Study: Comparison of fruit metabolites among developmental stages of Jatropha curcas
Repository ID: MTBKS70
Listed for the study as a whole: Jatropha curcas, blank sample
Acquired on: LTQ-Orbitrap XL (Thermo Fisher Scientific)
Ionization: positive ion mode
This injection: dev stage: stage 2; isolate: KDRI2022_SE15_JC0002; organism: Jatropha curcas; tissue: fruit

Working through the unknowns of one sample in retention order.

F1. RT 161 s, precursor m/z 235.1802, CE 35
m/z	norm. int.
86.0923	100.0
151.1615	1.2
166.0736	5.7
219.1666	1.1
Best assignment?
Tentative composition C14H23N2O+. A better scan would help confirm this. Much of the strong signal is not assigned to this ion.

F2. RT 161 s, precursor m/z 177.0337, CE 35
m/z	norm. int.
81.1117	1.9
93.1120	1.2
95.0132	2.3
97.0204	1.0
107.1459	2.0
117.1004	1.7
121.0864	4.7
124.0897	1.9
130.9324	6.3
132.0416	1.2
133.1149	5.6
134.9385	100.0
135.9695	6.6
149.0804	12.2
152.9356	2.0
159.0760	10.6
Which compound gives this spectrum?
Likely inorganic or metal-containing ion. A better scan would help confirm this.

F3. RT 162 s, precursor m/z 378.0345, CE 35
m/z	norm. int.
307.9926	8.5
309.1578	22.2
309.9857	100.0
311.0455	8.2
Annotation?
Likely inorganic or metal-containing ion.

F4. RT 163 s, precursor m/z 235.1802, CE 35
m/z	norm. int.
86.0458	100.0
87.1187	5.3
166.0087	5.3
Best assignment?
Tentative composition C14H23N2O+. A better scan would help confirm this. Much of the strong signal is not assigned to this ion.

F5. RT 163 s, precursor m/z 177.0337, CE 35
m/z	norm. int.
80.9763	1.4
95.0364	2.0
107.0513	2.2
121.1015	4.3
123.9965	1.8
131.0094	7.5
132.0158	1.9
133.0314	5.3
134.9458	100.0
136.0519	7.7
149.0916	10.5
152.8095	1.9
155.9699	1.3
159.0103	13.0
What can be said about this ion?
Likely inorganic or metal-containing ion. A better scan would help confirm this.

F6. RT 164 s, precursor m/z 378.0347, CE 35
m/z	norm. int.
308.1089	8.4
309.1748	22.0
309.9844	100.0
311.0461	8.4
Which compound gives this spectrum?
Likely inorganic or metal-containing ion. A better scan would help confirm this.

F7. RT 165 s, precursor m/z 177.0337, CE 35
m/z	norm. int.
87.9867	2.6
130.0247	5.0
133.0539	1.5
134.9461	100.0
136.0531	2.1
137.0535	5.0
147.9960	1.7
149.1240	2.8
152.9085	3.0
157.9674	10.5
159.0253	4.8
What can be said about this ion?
Likely inorganic or metal-containing ion.

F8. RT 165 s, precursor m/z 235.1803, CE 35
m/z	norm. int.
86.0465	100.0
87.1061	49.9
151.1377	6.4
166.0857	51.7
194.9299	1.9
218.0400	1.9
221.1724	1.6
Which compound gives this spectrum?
Tentative composition C14H23N2O+. A better scan would help confirm this. Much of the strong signal is not assigned to this ion.

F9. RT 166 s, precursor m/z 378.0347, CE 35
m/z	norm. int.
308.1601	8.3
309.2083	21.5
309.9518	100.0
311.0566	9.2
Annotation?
Likely inorganic or metal-containing ion. A better scan would help confirm this.

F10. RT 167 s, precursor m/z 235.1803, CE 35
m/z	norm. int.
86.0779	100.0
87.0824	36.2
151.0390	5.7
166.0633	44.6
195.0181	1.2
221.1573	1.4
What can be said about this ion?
Tentative composition C14H23N2O+. A better scan would help confirm this. Much of the strong signal is not assigned to this ion.

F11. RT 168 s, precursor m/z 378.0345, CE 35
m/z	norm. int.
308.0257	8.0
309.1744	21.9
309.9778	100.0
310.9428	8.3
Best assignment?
Likely inorganic or metal-containing ion.

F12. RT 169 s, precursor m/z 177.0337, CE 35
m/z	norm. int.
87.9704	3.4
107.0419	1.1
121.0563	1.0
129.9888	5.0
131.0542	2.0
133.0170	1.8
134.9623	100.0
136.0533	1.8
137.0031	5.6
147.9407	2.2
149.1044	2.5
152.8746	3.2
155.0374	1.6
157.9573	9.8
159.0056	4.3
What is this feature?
Likely inorganic or metal-containing ion. A better scan would help confirm this.

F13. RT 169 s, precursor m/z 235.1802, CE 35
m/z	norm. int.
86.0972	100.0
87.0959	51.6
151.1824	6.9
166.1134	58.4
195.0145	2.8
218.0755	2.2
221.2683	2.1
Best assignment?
C14H23N2O+; most likely C14H22N2O as [M+H]+. No structure assigned. Much of the strong signal is not assigned to this ion.

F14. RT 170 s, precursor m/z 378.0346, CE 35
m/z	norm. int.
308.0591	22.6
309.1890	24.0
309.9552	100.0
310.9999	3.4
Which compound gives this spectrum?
Likely inorganic or metal-containing ion. A better scan would help confirm this.

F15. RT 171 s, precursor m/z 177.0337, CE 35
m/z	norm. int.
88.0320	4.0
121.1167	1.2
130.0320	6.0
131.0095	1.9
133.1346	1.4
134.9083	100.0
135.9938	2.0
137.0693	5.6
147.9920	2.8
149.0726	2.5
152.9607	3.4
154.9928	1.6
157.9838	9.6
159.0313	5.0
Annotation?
Likely inorganic or metal-containing ion. A better scan would help confirm this.

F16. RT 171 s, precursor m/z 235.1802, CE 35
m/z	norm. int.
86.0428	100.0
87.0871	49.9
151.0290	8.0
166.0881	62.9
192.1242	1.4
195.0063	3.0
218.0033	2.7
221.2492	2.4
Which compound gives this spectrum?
Tentative composition C14H23N2O+. A better scan would help confirm this. Much of the strong signal is not assigned to this ion.

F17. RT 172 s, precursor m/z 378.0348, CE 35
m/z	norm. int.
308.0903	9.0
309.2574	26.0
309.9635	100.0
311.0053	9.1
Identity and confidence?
Likely inorganic or metal-containing ion. A better scan would help confirm this.

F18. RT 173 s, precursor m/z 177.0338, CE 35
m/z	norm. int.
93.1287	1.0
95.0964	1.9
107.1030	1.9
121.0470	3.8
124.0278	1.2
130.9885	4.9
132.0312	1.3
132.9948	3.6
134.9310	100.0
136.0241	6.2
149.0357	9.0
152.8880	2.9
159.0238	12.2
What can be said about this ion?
Likely inorganic or metal-containing ion. A better scan would help confirm this.

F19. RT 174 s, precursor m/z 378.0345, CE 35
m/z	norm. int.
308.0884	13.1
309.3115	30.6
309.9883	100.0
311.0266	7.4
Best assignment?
Likely inorganic or metal-containing ion. A better scan would help confirm this.
